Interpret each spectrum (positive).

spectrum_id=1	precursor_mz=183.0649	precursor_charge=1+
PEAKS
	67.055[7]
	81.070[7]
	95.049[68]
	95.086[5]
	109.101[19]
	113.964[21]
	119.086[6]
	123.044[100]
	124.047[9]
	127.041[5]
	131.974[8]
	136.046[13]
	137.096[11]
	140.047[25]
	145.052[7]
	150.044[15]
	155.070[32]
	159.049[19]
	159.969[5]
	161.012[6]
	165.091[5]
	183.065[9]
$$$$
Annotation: Likely Syringaldehyde, COc1cc(C=O)cc(OC)c1O (C9H10O4, [M+H]+). A better scan would help confirm this. Confidence 0.75. RT 2.3 min.
Peaks: 67.055: C5H7+; 81.070: C6H9+; 95.049: C6H7O+ (C3H4O3 lost); 95.086: C7H11+ (C2O4 lost); 123.044: C7H7O2+ (C2H4O2 lost); 140.047: C7H8O3+•; 155.070: C8H11O3+ (CO lost); 183.065: C9H11O4+ precursor
Candidates for C9H10O4 [M+H]+, with the chance of each: Syringaldehyde, COc1cc(C=O)cc(OC)c1O (0.75); not listed (0.25)

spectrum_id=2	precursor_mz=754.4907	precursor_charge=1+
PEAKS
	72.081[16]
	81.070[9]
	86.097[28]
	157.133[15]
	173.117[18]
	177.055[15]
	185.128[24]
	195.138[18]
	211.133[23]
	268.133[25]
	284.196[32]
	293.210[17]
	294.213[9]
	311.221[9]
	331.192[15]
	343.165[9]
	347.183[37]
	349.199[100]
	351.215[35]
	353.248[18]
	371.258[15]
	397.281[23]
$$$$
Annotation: Small ions: 86.097 C5H12N+, 81.070 C6H9+, 72.081 C4H10N+. Possible markers: 86.097 (leucine or isoleucine immonium). RT 4.0 min.

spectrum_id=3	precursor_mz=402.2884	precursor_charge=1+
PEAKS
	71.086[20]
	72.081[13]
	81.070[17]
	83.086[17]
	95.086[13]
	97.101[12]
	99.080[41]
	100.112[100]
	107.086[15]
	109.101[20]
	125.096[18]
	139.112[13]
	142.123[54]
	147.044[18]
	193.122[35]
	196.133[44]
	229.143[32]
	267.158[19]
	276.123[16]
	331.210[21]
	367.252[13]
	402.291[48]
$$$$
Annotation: Neutral losses: H2O + NH3 to 367.252. Small ions: 109.101 C8H13+, 107.086 C8H11+, 100.112 C6H14N+, 97.101 C7H13+, 95.086 C7H11+, 83.086 C6H11+, 81.070 C6H9+, 72.081 C4H10N+, 71.086 C5H11+. RT 3.3 min.

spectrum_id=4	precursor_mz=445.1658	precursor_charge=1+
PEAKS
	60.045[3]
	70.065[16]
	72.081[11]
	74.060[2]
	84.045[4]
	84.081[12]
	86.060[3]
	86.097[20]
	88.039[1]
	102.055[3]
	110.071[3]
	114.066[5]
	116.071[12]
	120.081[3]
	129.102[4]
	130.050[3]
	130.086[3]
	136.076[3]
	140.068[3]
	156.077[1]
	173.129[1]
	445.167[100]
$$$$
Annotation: Ranked ion formulas (unconfirmed): C28H21N4O2+ (96% of fragment height). Small ions: 130.050 C5H8NO3+, 120.081 C8H10N+, 116.071 C5H10NO2+, 102.055 C4H8NO2+, 88.039 C3H6NO2+, 86.097 C5H12N+, 86.060 C4H8NO+, 84.081 C5H10N+, 84.045 C4H6NO+, 74.060 C3H8NO+, 72.081 C4H10N+, 70.065 C4H8N+, 60.045 C2H6NO+. Possible markers: 86.097 (leucine or isoleucine immonium), 84.081 (lysine or pipecolate immonium), 84.045 (glutamate or glutamine fragment). RT 1.9 min.

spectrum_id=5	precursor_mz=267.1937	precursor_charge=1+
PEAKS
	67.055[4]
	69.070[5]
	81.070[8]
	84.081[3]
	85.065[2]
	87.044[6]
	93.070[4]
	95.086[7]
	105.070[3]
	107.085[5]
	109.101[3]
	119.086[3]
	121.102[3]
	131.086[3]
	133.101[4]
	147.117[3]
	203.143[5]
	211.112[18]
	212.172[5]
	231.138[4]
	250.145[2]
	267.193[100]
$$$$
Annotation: Small ions: 133.101 C10H13+, 119.086 C9H11+, 109.101 C8H13+, 107.085 C8H11+, 105.070 C8H9+, 95.086 C7H11+, 93.070 C7H9+, 87.044 C4H7O2+, 85.065 C5H9O+, 81.070 C6H9+, 69.070 C5H9+, 67.055 C5H7+. RT 3.4 min.

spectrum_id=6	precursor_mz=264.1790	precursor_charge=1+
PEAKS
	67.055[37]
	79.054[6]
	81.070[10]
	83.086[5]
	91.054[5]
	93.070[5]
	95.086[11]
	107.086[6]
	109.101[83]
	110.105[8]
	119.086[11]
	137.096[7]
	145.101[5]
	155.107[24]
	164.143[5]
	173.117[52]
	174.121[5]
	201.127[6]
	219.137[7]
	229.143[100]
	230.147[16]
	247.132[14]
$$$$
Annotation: Tentatively the lipid MG 9:1;O (C12H22O5, [M+NH4]+). Confidence 0.67. RT 2.8 min.
Peaks: 67.055: C5H7+; 79.054: C6H7+; 81.070: C6H9+; 83.086: C6H11+; 91.054: C7H7+; 93.070: C7H9+; 95.086: C7H11+; 107.086: C8H11+; 109.101: C8H13+; 119.086: C9H11+; 137.096: C9H13O+; 145.101: C11H13+; 155.107: C9H15O2+; 164.143: C11H18N+; 173.117: C9H17O3+ (C3H9NO2 lost); 229.143: C12H21O4+ (H2O + NH3 lost)

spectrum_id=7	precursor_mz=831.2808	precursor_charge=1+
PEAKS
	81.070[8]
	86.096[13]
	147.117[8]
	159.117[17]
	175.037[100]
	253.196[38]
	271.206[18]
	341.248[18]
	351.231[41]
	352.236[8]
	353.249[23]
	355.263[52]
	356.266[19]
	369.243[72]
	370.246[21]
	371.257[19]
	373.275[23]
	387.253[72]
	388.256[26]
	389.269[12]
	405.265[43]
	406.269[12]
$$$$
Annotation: Small ions: 159.117 C12H15+, 147.117 C11H15+, 86.096 C5H12N+, 81.070 C6H9+. RT 3.9 min.

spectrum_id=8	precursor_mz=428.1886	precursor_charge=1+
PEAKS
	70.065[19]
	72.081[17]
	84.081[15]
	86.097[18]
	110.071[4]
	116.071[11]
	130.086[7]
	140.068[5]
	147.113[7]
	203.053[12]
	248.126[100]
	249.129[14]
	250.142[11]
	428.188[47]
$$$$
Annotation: C18H31NNaO9+; most likely C18H31NO9 as [M+Na]+. No structure assigned. Confidence 0.86. RT 2.1 min.
Peaks: 70.065: C4H8N+; 72.081: C4H10N+; 84.081: C5H10N+; 86.097: C5H12N+; 116.071: C5H10NO2+; 130.086: C6H12NO2+; 140.068: C5H11NNaO2+; 203.053: C6H12NaO6+; 248.126: C12H19NNaO3+; 250.142: C12H21NNaO3+; 428.188: C18H31NNaO9+ precursor

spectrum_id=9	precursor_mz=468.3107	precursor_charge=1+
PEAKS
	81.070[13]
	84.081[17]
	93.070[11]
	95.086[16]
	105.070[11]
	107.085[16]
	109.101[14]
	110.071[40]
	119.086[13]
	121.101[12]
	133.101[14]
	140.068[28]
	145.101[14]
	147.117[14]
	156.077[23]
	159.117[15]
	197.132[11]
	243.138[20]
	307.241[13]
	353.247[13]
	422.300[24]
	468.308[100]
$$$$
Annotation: Small ions: 159.117 C12H15+, 147.117 C11H15+, 145.101 C11H13+, 133.101 C10H13+, 119.086 C9H11+, 109.101 C8H13+, 107.085 C8H11+, 105.070 C8H9+, 95.086 C7H11+, 93.070 C7H9+, 84.081 C5H10N+, 81.070 C6H9+. Possible markers: 84.081 (lysine or pipecolate immonium). RT 3.5 min.

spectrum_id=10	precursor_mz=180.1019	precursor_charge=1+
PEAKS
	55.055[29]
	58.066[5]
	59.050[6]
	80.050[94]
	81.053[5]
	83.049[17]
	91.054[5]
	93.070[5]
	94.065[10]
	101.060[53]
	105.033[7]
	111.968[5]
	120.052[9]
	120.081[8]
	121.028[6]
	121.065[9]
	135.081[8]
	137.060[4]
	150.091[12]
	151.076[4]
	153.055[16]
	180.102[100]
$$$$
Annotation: Tentatively carboxybutylpyridinium, O=C(O)CCCC[n+]1ccccc1 (C10H14NO2, [M]+). Confidence 0.66. RT 1.9 min.
Peaks: 55.055: C4H7+; 58.066: C3H8N+; 59.050: C3H7O+; 80.050: C5H6N+; 83.049: C5H7O+ (C5H7NO lost); 91.054: C7H7+ (C3H7NO2 lost); 93.070: C7H9+ (C3H5NO2 lost); 94.065: C6H8N+ (C4H6O2 lost); 101.060: C5H9O2+ (C5H5N lost); 105.033: C7H5O+ (C3H9NO lost); 120.081: C8H10N+ (C2H4O2 lost); 121.028: C7H5O2+ (C3H9N lost); 121.065: C8H9O+ (C2H5NO lost); 135.081: C9H11O+ (CH3NO lost); 137.060: C8H9O2+ (C2H5N lost); 150.091: C9H12NO+ (CH2O lost); 151.076: C9H11O2+ (CH3N lost); 180.102: C10H14NO2+ precursor
Candidates for C10H14NO2 [M]+, with the chance of each: carboxybutylpyridinium, O=C(O)CCCC[n+]1ccccc1 (0.66); not listed (0.34)

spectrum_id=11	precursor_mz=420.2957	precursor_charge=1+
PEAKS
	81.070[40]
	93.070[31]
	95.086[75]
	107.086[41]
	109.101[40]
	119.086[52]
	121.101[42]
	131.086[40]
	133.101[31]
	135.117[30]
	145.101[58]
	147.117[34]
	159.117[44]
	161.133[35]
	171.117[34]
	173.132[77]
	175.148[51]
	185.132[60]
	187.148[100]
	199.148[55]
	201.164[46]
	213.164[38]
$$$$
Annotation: Ranked ion formulas (unconfirmed): C21H42NO7+ (100% of fragment height). If C21H42NO7+: fragment formulas: 213.164 C16H21+, 201.164 C15H21+, 199.148 C15H19+, 187.148 C14H19+, 185.132 C14H17+, 175.148 C13H19+, 173.132 C13H17+, 171.117 C13H15+, 161.133 C12H17+, 159.117 C12H15+, 147.117 C11H15+, 145.101 C11H13+, 135.117 C10H15+, 133.101 C10H13+, 131.086 C10H11+, 119.086 C9H11+, 109.101 C8H13+, 107.086 C8H11+, 95.086 C7H11+, 93.070 C7H9+, 81.070 C6H9+. RT 4.3 min.

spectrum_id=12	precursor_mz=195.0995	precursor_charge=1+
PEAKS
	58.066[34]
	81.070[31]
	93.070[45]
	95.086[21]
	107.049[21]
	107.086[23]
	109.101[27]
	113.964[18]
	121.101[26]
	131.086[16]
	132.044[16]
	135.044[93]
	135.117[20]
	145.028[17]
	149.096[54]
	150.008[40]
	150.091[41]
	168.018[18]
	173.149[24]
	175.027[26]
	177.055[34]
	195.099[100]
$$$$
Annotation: Best ion formula, uncertain: C9H16NaO3+. The call may need more than this one scan. RT 2.7 min.

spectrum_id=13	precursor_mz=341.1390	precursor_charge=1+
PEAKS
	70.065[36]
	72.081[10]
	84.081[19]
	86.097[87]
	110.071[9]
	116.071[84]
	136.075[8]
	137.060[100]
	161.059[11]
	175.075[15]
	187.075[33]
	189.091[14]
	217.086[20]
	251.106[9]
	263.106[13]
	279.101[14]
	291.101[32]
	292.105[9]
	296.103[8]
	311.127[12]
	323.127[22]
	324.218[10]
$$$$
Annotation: Small ions: 116.071 C5H10NO2+, 86.097 C5H12N+, 84.081 C5H10N+, 72.081 C4H10N+, 70.065 C4H8N+. Possible markers: 86.097 (leucine or isoleucine immonium), 84.081 (lysine or pipecolate immonium), 70.065 (proline immonium). RT 2.5 min.

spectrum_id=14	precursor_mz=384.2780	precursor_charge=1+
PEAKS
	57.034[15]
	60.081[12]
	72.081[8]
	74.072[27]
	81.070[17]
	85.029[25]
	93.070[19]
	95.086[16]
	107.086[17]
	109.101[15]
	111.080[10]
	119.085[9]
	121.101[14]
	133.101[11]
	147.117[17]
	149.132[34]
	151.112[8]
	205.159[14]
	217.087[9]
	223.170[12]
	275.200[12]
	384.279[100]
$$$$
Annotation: Small ions: 149.132 C11H17+, 147.117 C11H15+, 133.101 C10H13+, 119.085 C9H11+, 109.101 C8H13+, 107.086 C8H11+, 95.086 C7H11+, 93.070 C7H9+, 85.029 C4H5O2+, 81.070 C6H9+, 74.072 C2H8N3+, 72.081 C4H10N+, 60.081 C3H10N+, 57.034 C3H5O+. Possible markers: 85.029 (the acylcarnitine marker). RT 3.5 min.

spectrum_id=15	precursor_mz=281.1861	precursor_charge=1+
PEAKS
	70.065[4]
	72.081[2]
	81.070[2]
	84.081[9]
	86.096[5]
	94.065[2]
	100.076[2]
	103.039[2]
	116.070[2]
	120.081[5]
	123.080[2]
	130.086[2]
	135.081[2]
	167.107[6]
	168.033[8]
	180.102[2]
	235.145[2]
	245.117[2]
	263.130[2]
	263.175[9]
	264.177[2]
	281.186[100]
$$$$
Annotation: Best ion formula, uncertain: C15H25N2O3+. Confidence 0.59. RT 2.0 min.
Peaks: 70.065: C4H8N+; 72.081: C4H10N+; 81.070: C6H9+; 84.081: C5H10N+; 86.096: C5H12N+; 94.065: C6H8N+; 100.076: C5H10NO+; 103.039: C4H7O3+; 116.070: C5H10NO2+; 120.081: C8H10N+; 123.080: C8H11O+; 130.086: C6H12NO2+; 135.081: C9H11O+; 167.107: C10H15O2+; 180.102: C10H14NO2+; 235.145: C13H19N2O2+ (C2H6O lost); 263.175: C15H23N2O2+ (H2O lost); 281.186: C15H25N2O3+ precursor

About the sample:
Source: Mus musculus
Instrument: Q Exactive
Study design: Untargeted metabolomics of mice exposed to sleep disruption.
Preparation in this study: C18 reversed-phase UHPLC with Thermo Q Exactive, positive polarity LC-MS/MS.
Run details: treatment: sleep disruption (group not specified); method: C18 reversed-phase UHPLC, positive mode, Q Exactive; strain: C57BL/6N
Title: ONR MouseStudy
Repository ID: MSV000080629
